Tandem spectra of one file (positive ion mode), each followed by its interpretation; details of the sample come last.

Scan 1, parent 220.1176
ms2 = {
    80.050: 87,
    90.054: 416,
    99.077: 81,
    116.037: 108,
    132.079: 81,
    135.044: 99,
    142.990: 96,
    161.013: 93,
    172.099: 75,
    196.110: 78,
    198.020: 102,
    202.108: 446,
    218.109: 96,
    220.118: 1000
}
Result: Tentatively pantothenic acid, CC(C)(CO)C(O)C(=O)NCCC(=O)O or a related isomer (C9H17NO5, [M+H]+). RT = 46 s

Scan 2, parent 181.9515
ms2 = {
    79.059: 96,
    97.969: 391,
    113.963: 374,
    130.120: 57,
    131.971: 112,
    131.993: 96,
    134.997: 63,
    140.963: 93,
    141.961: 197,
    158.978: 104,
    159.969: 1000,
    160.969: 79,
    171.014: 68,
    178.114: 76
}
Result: Reads as inorganic or metal-containing ion. RT = 75 s

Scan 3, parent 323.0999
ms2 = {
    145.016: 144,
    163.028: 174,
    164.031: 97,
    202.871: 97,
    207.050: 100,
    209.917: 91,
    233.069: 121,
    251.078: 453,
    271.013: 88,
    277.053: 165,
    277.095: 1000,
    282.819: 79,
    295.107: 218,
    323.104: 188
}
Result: Tentatively CC(C)(C)c1onc(OCP(=O)(O)O)c1CC(N)C(=O)O (C11H19N2O7P, [M+H]+). This scan alone may not settle the call. RT = 104 s.
Possible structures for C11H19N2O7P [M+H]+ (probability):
- CC(C)(C)c1onc(OCP(=O)(O)O)c1CC(N)C(=O)O: 0.60
- something else: 0.40
Peak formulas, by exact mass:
- 323.104 C11H20N2O7P+ precursor
- 295.107 C10H20N2O6P+ (CO lost)
- 277.095 C10H18N2O5P+ (CH2O2 lost)
- 233.069 C8H14N2O4P+ (C3H6O3 lost)

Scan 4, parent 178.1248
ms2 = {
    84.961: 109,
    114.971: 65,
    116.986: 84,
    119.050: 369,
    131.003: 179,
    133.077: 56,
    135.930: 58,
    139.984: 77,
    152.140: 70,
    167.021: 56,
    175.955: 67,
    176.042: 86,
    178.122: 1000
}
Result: Precursor loses C3H9N to 119.050. Formula: undetermined. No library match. RT = 111 s

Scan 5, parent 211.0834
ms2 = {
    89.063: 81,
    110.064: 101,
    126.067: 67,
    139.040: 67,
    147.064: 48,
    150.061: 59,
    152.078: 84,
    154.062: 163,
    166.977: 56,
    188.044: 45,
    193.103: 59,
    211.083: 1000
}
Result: The ion is C8H11N4O3+. This scan alone may not settle the call. RT = 114 s

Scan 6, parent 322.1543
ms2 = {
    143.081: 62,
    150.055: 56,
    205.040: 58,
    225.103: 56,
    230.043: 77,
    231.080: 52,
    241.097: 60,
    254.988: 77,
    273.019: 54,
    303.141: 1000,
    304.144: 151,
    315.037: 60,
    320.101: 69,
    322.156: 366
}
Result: Tentative composition C19H20N3O2+. This scan alone may not settle the call. RT = 117 s

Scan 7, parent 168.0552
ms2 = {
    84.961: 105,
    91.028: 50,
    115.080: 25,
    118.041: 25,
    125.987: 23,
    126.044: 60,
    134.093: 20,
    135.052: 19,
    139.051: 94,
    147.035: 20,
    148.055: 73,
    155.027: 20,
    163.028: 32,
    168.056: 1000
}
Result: Precursor loses C2H2O to 126.044. Formula: undetermined. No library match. RT = 126 s

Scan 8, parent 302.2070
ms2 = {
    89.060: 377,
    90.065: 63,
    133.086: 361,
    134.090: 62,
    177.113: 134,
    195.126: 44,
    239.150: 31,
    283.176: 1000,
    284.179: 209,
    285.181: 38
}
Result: Probably not a sample metabolite as such: magnesium adduct ion, MgC16H31O2Na+. RT = 127 s

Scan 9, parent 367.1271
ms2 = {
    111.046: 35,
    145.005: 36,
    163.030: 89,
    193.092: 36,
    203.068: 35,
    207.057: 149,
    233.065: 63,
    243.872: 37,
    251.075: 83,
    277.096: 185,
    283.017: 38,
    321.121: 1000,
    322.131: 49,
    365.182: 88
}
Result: Precursor loses CH2O2 to 321.121. Ranked ion formulas (unconfirmed): C18H18F3N2O3+ (score 0.48, explains 77%). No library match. RT = 127 s

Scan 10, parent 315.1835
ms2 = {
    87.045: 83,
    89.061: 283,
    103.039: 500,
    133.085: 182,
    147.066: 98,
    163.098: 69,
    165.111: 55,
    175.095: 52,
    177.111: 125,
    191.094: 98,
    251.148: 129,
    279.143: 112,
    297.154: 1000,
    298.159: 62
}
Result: Probably not a sample metabolite as such: magnesium adduct ion, MgC15H31O3S+. RT = 128 s

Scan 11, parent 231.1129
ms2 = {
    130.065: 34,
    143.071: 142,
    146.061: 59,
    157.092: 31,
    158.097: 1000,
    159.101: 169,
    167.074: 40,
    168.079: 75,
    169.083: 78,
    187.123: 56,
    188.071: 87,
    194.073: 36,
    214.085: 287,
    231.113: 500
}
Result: Likely Tetrahydroharman-3-carboxylic acid, CC1NC(C(=O)O)Cc2c1[nH]c1ccccc21 (C13H14N2O2, [M+H]+). This scan alone may not settle the call. RT = 130 s.
Possible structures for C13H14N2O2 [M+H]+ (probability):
- Tetrahydroharman-3-carboxylic acid, CC1NC(C(=O)O)Cc2c1[nH]c1ccccc21: 0.80
- something else: 0.20
Peak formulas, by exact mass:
- 231.113 C13H15N2O2+ precursor
- 188.071 C11H10NO2+ (C2H5N lost)
- 187.123 C12H15N2+ (CO2 lost)
- 158.097 C11H12N+ (C2H3NO2 lost)
- 146.061 C9H8NO+ (C4H7NO lost)

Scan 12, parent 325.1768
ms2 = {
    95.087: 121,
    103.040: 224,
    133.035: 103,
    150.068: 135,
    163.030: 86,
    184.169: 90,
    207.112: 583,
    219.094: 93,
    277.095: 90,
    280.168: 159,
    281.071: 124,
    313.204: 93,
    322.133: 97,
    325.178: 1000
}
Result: Tentative composition C16H25N2O5+. This scan alone may not settle the call. RT = 130 s

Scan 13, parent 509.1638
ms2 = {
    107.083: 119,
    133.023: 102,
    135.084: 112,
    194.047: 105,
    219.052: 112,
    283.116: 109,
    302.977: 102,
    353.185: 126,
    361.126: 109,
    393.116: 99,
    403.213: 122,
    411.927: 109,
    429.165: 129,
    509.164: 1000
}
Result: Tentative composition C22H30NaO12+. This scan alone may not settle the call. RT = 135 s

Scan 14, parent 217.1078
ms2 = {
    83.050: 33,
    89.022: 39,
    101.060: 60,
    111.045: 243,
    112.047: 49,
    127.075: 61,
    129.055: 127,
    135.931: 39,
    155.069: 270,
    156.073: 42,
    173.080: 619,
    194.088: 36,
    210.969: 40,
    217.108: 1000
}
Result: Low-mass fragments fit 129.055 C6H9O3+, 111.045 C6H7O2+, 101.060 C5H9O2+, 83.050 C5H7O+. Formula: undetermined. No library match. RT = 138 s

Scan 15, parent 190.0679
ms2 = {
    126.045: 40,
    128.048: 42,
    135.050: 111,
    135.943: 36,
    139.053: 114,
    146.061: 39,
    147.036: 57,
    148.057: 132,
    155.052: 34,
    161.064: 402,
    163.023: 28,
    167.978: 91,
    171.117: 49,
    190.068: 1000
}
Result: Precursor loses C2H2O to 148.057. Formula: undetermined. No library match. RT = 140 s

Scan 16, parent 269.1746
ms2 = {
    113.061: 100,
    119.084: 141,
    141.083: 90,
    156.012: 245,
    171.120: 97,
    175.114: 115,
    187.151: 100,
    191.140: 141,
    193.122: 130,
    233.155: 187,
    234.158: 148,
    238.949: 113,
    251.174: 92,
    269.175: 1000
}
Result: Tentative composition C15H25O4+. RT = 144 s

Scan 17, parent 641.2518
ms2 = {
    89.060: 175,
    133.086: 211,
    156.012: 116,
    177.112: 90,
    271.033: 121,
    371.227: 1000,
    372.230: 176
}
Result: Low-mass fragments fit 133.086 C6H13O3+, 89.060 C4H9O2+. Often a marker: 133.086 (polyethylene glycol unit), 89.060 (polyethylene glycol unit); isomers are possible. Formula: undetermined. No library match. RT = 147 s

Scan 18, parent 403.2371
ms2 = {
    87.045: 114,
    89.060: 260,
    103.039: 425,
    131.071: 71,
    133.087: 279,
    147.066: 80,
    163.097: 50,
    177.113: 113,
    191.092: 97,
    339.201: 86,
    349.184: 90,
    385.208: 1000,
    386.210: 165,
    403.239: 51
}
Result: Probably not a sample metabolite as such: magnesium adduct ion, MgC14H36N4O6Na+. RT = 149 s

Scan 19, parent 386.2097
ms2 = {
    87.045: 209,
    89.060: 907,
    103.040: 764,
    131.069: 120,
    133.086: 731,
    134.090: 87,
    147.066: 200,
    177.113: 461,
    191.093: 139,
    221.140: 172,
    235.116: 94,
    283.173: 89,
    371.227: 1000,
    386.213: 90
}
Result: Probably not a sample metabolite as such: magnesium adduct ion, MgC13H34N2O9+. RT = 149 s

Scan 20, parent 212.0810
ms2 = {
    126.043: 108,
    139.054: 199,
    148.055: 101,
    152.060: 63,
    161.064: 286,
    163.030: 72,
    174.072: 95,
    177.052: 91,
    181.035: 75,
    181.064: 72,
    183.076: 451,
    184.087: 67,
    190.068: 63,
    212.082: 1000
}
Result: Precursor loses CO to 184.087, C2H4O2 to 152.060. Formula: undetermined. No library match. RT = 149 s

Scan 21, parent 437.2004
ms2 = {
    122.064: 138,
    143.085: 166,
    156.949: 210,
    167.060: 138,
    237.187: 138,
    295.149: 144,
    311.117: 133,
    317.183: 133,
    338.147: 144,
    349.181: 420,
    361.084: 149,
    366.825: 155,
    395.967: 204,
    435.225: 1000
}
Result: Tentative composition C18H30N4NaO7+. Another ion of the same compound would help confirm this. RT = 152 s

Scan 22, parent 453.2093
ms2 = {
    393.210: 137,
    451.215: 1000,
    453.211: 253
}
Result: The ion is C18H38KO10+. Another ion of the same compound would help confirm this. Much of the strong signal is not assigned to this ion. RT = 155 s

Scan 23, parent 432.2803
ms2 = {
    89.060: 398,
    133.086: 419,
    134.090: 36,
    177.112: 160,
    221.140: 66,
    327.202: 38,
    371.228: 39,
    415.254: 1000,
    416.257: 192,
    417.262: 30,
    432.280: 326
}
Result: Likely Nonaethylene glycol, OCCOCCOCCOCCOCCOCCOCCOCCOCCO (C18H38O10, [M+NH4]+). Class: Organooxygen compounds. RT = 156 s.
Possible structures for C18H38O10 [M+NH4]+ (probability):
- Nonaethylene glycol, OCCOCCOCCOCCOCCOCCOCCOCCOCCO: 0.87
- something else: 0.13
Peak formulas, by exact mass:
- 432.280 C18H42NO10+ precursor
- 415.254 C18H39O10+ (NH3 lost)
- 177.112 C8H17O4+ (*CCOCCOCCOCCO)
- 133.086 C6H13O3+ (*CCOCCOCCO)
- 89.060 C4H9O2+ (*CCOCCO)

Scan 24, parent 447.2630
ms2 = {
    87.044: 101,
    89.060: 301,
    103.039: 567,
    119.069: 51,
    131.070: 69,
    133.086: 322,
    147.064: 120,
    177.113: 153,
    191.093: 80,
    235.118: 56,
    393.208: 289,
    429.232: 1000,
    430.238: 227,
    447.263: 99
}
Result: Low-mass fragments fit 133.086 C6H13O3+, 103.039 C4H7O3+, 89.060 C4H9O2+, 87.044 C4H7O2+. Often a marker: 133.086 (polyethylene glycol unit), 89.060 (polyethylene glycol unit); isomers are possible. Formula: undetermined. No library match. RT = 156 s

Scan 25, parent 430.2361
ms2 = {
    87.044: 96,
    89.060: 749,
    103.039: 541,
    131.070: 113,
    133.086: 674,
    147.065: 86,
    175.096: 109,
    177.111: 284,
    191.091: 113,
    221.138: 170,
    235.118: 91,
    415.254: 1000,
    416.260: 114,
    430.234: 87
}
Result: Low-mass fragments fit 103.039 C4H7O3+, 89.060 C4H9O2+, 87.044 C4H7O2+. Often a marker: 89.060 (polyethylene glycol unit); isomers are possible. Formula: undetermined. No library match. RT = 157 s

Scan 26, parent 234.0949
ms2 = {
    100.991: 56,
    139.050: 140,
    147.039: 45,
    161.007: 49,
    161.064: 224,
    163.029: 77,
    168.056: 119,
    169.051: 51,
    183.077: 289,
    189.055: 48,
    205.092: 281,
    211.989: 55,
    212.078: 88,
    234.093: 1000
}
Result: Low-mass fragments fit 139.050 C6H7N2O2+. Formula: undetermined. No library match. RT = 157 s

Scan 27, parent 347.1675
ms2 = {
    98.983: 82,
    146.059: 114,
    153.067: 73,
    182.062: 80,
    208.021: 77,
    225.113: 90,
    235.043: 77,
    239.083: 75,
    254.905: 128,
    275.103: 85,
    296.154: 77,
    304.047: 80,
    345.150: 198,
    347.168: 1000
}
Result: Tentative composition C14H28NaO8+. Another ion of the same compound would help confirm this. RT = 158 s

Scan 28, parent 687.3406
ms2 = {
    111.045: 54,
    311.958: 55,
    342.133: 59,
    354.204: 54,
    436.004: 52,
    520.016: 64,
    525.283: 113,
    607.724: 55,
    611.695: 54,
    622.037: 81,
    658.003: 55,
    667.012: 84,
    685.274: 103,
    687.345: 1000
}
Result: Tentative composition C28H56NaO17+. This scan alone may not settle the call. RT = 158 s

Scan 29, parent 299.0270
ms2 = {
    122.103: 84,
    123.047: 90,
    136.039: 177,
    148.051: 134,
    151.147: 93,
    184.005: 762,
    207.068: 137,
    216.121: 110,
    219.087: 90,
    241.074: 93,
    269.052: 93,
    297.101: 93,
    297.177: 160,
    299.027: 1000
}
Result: The ion is C10H11N4O3S2+. This scan alone may not settle the call. RT = 159 s

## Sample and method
Organism or sample type: Homo sapiens
MS platform: maXis
Preparation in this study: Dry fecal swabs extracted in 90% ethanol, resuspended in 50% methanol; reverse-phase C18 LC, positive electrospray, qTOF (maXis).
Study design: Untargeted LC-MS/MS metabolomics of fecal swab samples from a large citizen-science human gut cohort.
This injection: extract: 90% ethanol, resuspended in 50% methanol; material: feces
Dataset: AmericanGut3K dataset
Tags: Fecal
